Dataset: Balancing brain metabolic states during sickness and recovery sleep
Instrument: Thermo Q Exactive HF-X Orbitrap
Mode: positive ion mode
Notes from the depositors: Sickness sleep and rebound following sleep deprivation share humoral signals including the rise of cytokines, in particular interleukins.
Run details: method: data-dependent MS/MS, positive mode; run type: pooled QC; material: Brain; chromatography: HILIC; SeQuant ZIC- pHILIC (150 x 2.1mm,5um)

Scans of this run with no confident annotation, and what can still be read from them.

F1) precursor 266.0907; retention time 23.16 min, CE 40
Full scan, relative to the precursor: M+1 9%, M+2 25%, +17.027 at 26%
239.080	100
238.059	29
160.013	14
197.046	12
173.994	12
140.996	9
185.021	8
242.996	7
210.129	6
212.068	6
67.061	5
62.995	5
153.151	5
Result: Losses from the precursor: HCN to 239.080, C2H4 to 238.059.

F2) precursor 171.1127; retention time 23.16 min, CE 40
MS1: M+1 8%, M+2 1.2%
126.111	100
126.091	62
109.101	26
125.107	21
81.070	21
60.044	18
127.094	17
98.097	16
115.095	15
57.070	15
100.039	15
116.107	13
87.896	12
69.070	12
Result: Ion C8H15N2O2+, likely [M+H]+ of C8H14N2O2; structure open.
Ranked candidates for C8H14N2O2 [M+H]+: Levetiracetam, CCC(C(N)=O)N1CCCC1=O: 24%; none of these: 76%
Peak assignments: 57.070 = C4H9+ (loss of C4H6N2O2); 60.044 = C2H6NO+ (loss of C6H9NO); 69.070 = C5H9+ (loss of C3H6N2O2); 81.070 = C6H9+ (loss of C2H6N2O2); 98.097 = C6H12N+ (loss of C2H3NO2); 100.039 = C4H6NO2+ (loss of C4H9N); 116.107 = C6H14NO+ (loss of C2HNO); 125.107 = C7H13N2+ (loss of CH2O2); 126.091 = C7H12NO+ (loss of CH3NO)

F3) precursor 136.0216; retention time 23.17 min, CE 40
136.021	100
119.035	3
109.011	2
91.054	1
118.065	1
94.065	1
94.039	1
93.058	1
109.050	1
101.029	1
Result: The ion is C7H6NS+. The spectrum may be mixed.

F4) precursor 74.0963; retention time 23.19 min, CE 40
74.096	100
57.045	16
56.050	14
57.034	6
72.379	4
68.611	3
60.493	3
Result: Tentative composition C4H12N+. The spectrum may be mixed.

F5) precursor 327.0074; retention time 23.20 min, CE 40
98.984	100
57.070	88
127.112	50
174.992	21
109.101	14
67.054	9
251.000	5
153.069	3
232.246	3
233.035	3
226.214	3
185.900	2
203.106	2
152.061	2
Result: Tentative composition C9H19Cl3O4P+. The spectrum may be mixed.
Peak assignments: 57.070 = C4H9+; 67.054 = C5H7+; 109.101 = C8H13+; 127.112 = C8H15O+ (loss of CH4Cl3O3P)

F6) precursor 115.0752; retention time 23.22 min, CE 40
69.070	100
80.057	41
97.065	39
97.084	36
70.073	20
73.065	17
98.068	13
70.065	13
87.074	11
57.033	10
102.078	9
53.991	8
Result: Losses from the precursor: H2O to 97.065, CH2O2 to 69.070. By mass alone: 97.065 C6H9O+, 73.065 C4H9O+, 70.065 C4H8N+, 69.070 C5H9+, 57.033 C3H5O+. The spectrum may be mixed.

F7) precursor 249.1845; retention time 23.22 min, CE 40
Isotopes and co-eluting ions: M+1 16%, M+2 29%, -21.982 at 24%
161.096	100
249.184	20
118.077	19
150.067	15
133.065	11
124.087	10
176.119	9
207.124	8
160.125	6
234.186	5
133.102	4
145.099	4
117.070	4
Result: Ion C16H25O2+, likely [M+H]+ of C16H24O2; structure open. Class: Organooxygen compounds.
Peak assignments: 118.077 = C9H10+•; 133.065 = C9H9O+ (loss of C7H16O); 133.102 = C10H13+ (loss of C6H12O2); 150.067 = C9H10O2+•; 161.096 = C11H13O+ (loss of C5H12O); 249.184 = precursor

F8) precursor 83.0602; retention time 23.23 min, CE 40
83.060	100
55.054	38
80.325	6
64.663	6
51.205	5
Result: The ion is C4H7N2+. This scan alone may not settle the call.

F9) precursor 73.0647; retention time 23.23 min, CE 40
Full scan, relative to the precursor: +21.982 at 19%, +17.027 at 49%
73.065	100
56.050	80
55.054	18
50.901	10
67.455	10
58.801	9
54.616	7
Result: The ion is C4H9O+. This scan alone may not settle the call.

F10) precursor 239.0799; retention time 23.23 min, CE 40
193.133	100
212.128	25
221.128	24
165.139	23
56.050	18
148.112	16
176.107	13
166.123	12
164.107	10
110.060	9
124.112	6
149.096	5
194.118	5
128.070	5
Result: By mass alone: 110.060 C6H8NO+, 56.050 C3H6N+. The spectrum may be mixed.

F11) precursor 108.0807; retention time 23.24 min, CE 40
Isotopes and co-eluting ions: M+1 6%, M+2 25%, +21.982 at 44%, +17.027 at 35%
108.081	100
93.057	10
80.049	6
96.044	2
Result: Ion C7H10N+, likely [M+H]+ of C7H9N; structure open.
Ranked candidates for C7H9N [M+H]+: 3-ethylpyridine, CCc1cccnc1: 22%; 2-ethylpyridine, CCc1ccccn1: 10%; 4-Methylaniline, Cc1ccc(N)cc1: 5%; 4-ethylpyridine, CCc1ccncc1: 4%; o-Toluidine, Cc1ccccc1N: 3%; none of these: 56%
Peak assignments: 80.049 = C5H6N+ (loss of C2H4); 93.057 = C6H7N+•; 108.081 = precursor

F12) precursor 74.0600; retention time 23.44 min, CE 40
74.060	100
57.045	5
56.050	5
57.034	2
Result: Ion C3H8NO+, likely [M+H]+ of C3H7NO; structure open.
Ranked candidates for C3H7NO [M+H]+: Propanamide, CCC(N)=O: 22%; Aminoacetone, CC(=O)CN: 9%; N-Methylacetamide, CNC(C)=O: 8%; Isoxazolidine, C1CNOC1: 7%; Oxazolidine, C1COCN1: 6%; none of these: 48%
Peak assignments: 56.050 = C3H6N+ (loss of H2O); 57.034 = C3H5O+ (loss of NH3); 74.060 = precursor

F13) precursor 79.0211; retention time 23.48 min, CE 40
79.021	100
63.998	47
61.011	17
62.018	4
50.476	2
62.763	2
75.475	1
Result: Tentatively Dimethyl sulfoxide, C[S+](C)[O-] (C2H6OS, [M+H]+).
Ranked candidates for C2H6OS [M+H]+: Dimethyl sulfoxide, C[S+](C)[O-]: 65%; none of these: 35%
Peak assignments: 61.011 = C2H5S+ (loss of H2O); 79.021 = precursor

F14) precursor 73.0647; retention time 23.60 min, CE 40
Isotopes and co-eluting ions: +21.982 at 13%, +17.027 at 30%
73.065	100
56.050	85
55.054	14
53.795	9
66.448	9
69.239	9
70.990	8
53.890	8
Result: Ion C4H9O+, likely [M+H]+ of C4H8O; structure open.

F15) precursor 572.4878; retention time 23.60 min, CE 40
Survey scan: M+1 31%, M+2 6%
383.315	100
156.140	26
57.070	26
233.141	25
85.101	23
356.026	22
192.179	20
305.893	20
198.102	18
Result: Tentative composition C33H66NO6+.
Peak assignments: 57.070 = C4H9+; 85.101 = C6H13+; 233.141 = C14H19NO2+•; 383.315 = C23H43O4+ (loss of C10H23NO2)

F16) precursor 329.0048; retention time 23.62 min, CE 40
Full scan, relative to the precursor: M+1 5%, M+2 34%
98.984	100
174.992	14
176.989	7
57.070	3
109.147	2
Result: Candidate ion formulas, none certain: C6H11N4O8P2+, score 0.11.

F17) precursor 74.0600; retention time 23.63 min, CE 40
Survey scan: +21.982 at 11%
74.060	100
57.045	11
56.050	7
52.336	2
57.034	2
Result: Ion C3H8NO+, likely [M+H]+ of C3H7NO; structure open.

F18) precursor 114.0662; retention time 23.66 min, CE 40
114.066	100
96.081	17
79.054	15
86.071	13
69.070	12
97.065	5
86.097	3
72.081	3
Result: Tentative composition C4H8N3O+. The call may need more than this one scan. The spectrum may be mixed.

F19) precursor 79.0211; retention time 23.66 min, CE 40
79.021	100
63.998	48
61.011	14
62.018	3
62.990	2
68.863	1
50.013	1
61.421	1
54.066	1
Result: Likely Dimethyl sulfoxide, C[S+](C)[O-] or a close isomer (C2H6OS, [M+H]+).
Ranked candidates for C2H6OS [M+H]+: Dimethyl sulfoxide, C[S+](C)[O-]: 39%; none of these: 61%
Peak assignments: 61.011 = C2H5S+ (loss of H2O); 62.990 = CH3OS+ (loss of CH4); 79.021 = precursor

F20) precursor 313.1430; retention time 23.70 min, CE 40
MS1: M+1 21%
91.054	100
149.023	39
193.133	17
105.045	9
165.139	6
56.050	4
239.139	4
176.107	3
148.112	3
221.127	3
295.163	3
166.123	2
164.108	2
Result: By mass alone: 165.139 C10H17N2+, 105.045 C6H5N2+, 91.054 C7H7+. Possible markers: 91.054 (benzyl or tropylium).

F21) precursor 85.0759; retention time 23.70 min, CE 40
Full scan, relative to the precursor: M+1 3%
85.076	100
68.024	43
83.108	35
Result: Tentative composition C4H9N2+. This scan alone may not settle the call.

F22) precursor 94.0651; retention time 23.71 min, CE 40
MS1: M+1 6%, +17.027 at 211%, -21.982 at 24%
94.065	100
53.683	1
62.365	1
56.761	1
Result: Tentative composition C6H8N+. This ion alone may not settle the call.

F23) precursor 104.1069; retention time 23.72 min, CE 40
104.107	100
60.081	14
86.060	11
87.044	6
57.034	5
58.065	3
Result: Tentatively Choline, C[N+](C)(C)CCO (C5H14NO, [M]+). Class: Organonitrogen compounds. The spectrum may be mixed.
Ranked candidates for C5H14NO [M]+: Choline, C[N+](C)(C)CCO: 64%; none of these: 36%
Peak assignments: 57.034 = C3H5O+ (loss of C2H9N); 58.065 = C3H8N+ (loss of C2H6O); 60.081 = C3H10N+ (loss of C2H4O); 104.107 = precursor

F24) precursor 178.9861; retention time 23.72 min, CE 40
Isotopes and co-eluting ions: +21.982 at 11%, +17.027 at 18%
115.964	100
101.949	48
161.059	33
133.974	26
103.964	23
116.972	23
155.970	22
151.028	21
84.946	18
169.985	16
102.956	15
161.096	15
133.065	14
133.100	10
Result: Likely inorganic or metal-containing ion.

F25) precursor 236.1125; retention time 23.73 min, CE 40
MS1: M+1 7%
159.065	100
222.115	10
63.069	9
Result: [M+NH4]+ of C9H14O6; a weak lead is triacetin, CC(=O)OCC(COC(C)=O)OC(C)=O or something close to it.
Ranked candidates for C9H14O6 [M+NH4]+: triacetin, CC(=O)OCC(COC(C)=O)OC(C)=O: 45%; none of these: 55%
Peak assignments: 159.065 = C7H11O4+ (loss of C2H7NO2)

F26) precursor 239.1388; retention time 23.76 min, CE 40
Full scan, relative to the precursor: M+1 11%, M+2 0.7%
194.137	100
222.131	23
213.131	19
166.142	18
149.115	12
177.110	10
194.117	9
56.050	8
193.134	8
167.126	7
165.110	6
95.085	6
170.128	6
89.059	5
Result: Tentative composition C12H19N2O3+. The call may need more than this one scan. Much of the strong signal is not assigned to this ion.

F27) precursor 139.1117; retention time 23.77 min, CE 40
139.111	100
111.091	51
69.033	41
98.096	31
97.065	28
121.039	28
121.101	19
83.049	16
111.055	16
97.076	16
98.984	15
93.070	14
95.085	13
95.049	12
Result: Losses from the precursor: H2O to 121.101, C3H6 to 97.065, C4H8 to 83.049. By mass alone: 121.101 C9H13+, 111.091 C6H11N2+, 98.096 C6H12N+, 97.076 C5H9N2+, 97.065 C6H9O+, 95.085 C7H11+, 95.049 C6H7O+, 93.070 C7H9+, 83.049 C5H7O+, 69.033 C4H5O+. The spectrum may be mixed.

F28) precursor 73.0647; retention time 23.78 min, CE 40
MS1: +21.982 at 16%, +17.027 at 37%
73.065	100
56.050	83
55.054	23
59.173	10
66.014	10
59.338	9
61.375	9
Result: Ion C4H9O+, likely [M+H]+ of C4H8O; structure open.

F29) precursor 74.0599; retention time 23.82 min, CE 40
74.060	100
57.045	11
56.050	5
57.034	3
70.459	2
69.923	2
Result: Ion C3H8NO+, likely [M+H]+ of C3H7NO; structure open.
